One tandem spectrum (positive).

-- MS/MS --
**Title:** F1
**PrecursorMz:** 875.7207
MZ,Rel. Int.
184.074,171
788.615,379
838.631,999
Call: Ion formula probably C49H100N2O8P+. Some main peaks are unassigned, so the spectrum may be mixed. RT = 7.2 min

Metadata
Method: QTOF positive mode
Run type: pooled QC
Title: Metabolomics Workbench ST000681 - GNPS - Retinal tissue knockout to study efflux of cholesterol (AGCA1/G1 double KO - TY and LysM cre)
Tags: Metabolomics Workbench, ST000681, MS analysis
